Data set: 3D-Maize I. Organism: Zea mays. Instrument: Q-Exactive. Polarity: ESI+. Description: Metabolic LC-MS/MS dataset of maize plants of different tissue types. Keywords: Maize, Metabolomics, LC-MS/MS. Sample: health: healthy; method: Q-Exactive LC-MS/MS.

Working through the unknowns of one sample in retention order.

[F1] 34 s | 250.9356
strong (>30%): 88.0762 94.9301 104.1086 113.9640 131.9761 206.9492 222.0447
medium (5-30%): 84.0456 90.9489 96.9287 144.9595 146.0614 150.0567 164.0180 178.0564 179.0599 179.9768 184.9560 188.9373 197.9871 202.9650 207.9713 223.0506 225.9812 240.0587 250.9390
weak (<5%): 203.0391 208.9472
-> Reads as inorganic or metal-containing ion.

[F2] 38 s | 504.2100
strong (>30%): 120.0811 [C8H10N+] 166.0863 [C9H12NO2+]
medium (5-30%): 121.0845 167.0900
weak (<5%): 131.0499 133.0624 149.0612 188.0730
-> Best ion formula, uncertain: C22H34NO12+. Likely class: Carboxylic acids and derivatives.

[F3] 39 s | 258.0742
strong (>30%): 104.1075 [C5H14NO+] 120.0824 189.9080 258.0740 [C9H17KNO5+ (precursor)]
medium (5-30%): 86.0976 [C5H12N+] 97.0297 105.0047 133.9689 150.0572 155.0724 163.0399 166.1921 171.0133 200.0590 207.9213 235.9154
-> [M+K]+ of C9H17NO5, probably pantothenic acid, CC(C)(CO)C(O)C(=O)NCCC(=O)O. This ion alone may not settle the call.

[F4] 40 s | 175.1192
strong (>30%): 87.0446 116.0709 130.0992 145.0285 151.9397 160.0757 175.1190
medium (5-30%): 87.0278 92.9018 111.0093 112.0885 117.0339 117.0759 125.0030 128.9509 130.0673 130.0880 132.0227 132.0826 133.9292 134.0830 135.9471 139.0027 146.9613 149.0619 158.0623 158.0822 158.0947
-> C6H15N4O2+; most likely C6H14N4O2 as [M+H]+. No structure assigned. Much of the strong signal is not assigned to this ion.

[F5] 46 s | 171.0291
strong (>30%): 87.0446 [C4H7O2+ (C3O3 lost)] 111.0080 [C5H3O3+ (C2H4O2 lost)] 139.0026 149.9404
medium (5-30%): 83.0498 [C5H7O+ (C2O4 lost)] 89.0714 90.9048 101.0604 111.0443 125.0235 [C6H5O3+ (CH2O2 lost)] 129.0185 [C5H5O4+ (C2H2O lost)] 129.0564 130.9682 131.9299 140.0058 148.9770 153.0184 [C7H5O4+ (H2O lost)] 155.0703 157.0132 [C6H5O5+ (CH2 lost)] 167.9532
weak (<5%): 83.0869 86.0615 112.0128 125.9628 139.0406 143.0358 148.9455 152.0729
-> C7H7O5+; most likely C7H6O5 as [M+H]+. No structure assigned.

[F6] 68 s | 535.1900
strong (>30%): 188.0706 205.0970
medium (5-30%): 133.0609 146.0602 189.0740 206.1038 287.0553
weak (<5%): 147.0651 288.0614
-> Candidate ion formulas, none certain: C29H31N2O6S+ (88% of fragment height).

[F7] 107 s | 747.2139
strong (>30%): 166.0499 [C8H8NO3+] 194.0449 [C9H8NO4+] 212.0553 [C9H10NO5+]
medium (5-30%): 163.0390 [C9H7O3+] 167.0534 178.0495 [C9H8NO3+] 195.0484 377.0845 [C13H17N2O11+] 393.0548
weak (<5%): 85.0290 [C4H5O2+] 95.0497 110.0602 [C6H8NO+] 122.0604 123.0443 127.0395 138.0551 [C7H8NO2+] 164.0439 196.0621 213.0588 224.0549 378.0889
-> Best ion formula, uncertain: C30H39N2O20+.
Chance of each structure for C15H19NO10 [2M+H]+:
DIMBOA + O-Hex, COc1ccc2c(c1)OC(OC1OC(CO)C(O)C(O)C1O)C(=O)N2O (0.30)
something else (0.70)

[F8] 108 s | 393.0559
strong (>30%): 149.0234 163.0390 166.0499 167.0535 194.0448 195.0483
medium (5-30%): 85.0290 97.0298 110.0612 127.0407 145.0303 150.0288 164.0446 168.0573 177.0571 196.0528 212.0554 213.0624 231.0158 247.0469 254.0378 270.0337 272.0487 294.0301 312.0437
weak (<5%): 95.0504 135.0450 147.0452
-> Small ions: 110.0612 C6H8NO+, 85.0290 C4H5O2+.

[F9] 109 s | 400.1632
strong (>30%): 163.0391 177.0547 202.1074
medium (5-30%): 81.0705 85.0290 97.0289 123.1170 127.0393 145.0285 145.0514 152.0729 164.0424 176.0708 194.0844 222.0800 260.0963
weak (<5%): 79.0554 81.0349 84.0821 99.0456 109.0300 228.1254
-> Small ions: 145.0514 C7H5N4+, 127.0393 C6H7O3+, 123.1170 C9H15+, 97.0289 C5H5O2+, 85.0290 C4H5O2+, 81.0705 C6H9+.

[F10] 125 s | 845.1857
strong (>30%): 185.0421 442.0741
medium (5-30%): 194.0473 196.0633 206.0457 [C10H8NO4+] 224.0588 [C13H8N2O2+•] 443.0767 444.0842 493.2891 509.2849
weak (<5%): 166.0517 177.0561 242.0692 258.0302 259.0448 300.0441 324.0446
-> Best ion formula, uncertain: C32H42KN2O22+. This ion alone may not settle the call.

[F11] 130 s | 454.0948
strong (>30%): 191.0551 [C7H11O6+] 213.0370 [C7H10NaO6+] 259.0425 [C8H12NaO8+]
medium (5-30%): 84.9603 166.0524 169.0473 [C6H10NaO4+] 214.0440 231.0477 [C7H12NaO7+] 240.0206 246.0395 [C12H8NO5+] 258.0332 268.0169 270.0323 280.0177 298.0289
weak (<5%): 102.9718 111.9870 145.0302 161.0223 190.0501 194.0147 217.0355 224.0259 262.0060 286.0267 293.1421 425.0773 437.1011
-> C17H21NNaO12+; most likely C17H21NO12 as [M+Na]+. No structure assigned. This ion alone may not settle the call.

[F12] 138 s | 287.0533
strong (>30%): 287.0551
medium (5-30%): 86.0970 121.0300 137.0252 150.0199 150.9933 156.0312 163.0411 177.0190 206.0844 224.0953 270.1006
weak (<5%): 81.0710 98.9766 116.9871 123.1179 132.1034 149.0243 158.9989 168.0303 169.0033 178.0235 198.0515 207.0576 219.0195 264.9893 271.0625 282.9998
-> Small ions: 86.0970 C5H12N+.

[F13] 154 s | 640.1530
strong (>30%): 109.0288 [C6H5O2+] 127.0392 [C6H7O3+] 139.0391 [C7H7O3+] 303.0494 [C15H11O7+]
medium (5-30%): 81.0342 [C5H5O+] 85.0290 [C4H5O2+] 87.0093 97.0291 [C5H5O2+] 99.0456 105.0199 128.0440 137.0235 [C7H5O3+] 145.0515 163.0412 213.0426 [C12H7NO3+•] 231.0496 [C9H11O7+] 271.0638 287.0547 [C15H11O6+] 289.0724 [C15H13O6+] 301.0708 [C16H13O6+] 302.0788 [C16H14O6+•] 304.0586 317.0628 331.0807 [C17H15O7+] 355.0886 [C12H19O12+] 379.0879 [C14H19O12+]
weak (<5%): 123.0455 177.0570
-> C27H30NO17+; most likely C27H26O17 as [M+NH4]+. No structure assigned.
Chance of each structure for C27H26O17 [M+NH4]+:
O=C(O)CC(=O)OCC1OC(OC2=Cc3c(O)cc(O)cc3OC2c2ccc(O)c(O)c2)C(O)C(OC(=O)CC(=O)O)C1O (0.30)
O=C(O)CC(=O)OCC1OC(OC2=Cc3c(O)cc(O)cc3OC2c2ccc(O)c(O)c2)C(OC(=O)CC(=O)O)C(O)C1O (in silico) (0.03)
something else (0.67)

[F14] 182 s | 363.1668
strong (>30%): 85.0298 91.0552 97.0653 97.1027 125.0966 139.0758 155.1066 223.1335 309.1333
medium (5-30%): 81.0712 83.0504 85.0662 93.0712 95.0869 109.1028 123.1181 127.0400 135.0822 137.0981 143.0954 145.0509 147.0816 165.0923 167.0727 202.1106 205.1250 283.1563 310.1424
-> Small ions: 165.0923 C10H13O2+, 127.0400 C6H7O3+, 125.0966 C8H13O+, 97.0653 C6H9O+, 91.0552 C7H7+.

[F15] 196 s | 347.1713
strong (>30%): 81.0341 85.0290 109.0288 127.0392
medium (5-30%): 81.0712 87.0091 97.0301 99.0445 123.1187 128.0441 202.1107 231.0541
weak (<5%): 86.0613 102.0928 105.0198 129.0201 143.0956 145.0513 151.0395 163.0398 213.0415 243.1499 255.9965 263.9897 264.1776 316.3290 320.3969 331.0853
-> Small ions: 109.0288 C6H5O2+, 99.0445 C5H7O2+, 85.0290 C4H5O2+, 81.0341 C5H5O+. Candidate ion formulas, none certain: C17H23N4O4+ (69% of fragment height).

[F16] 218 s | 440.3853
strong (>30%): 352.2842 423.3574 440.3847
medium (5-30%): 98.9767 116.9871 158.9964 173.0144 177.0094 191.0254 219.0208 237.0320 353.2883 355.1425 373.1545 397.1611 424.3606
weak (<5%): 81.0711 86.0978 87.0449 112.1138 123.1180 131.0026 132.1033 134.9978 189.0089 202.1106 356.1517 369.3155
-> C25H50N3O3+; most likely C25H49N3O3 as [M+H]+. No structure assigned.

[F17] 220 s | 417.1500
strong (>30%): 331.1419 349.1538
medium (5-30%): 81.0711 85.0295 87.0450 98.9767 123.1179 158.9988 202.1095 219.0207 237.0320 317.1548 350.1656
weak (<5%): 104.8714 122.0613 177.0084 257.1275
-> Small ions: 123.1179 C9H15+, 87.0450 C4H7O2+.

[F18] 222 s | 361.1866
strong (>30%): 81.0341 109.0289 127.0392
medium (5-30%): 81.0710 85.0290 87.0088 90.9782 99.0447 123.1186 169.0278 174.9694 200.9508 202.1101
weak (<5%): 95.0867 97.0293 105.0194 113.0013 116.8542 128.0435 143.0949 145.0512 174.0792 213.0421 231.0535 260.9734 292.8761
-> Small ions: 109.0289 C6H5O2+, 99.0447 C5H7O2+, 85.0290 C4H5O2+, 81.0341 C5H5O+. Candidate ion formulas, none certain: C18H25N4O4+ (68% of fragment height).

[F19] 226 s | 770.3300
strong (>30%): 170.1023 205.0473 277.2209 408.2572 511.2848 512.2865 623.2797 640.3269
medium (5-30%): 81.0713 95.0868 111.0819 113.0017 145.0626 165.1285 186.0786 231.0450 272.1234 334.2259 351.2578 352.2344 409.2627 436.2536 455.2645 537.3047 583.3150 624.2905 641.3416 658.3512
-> Small ions: 165.1285 C11H17O+.
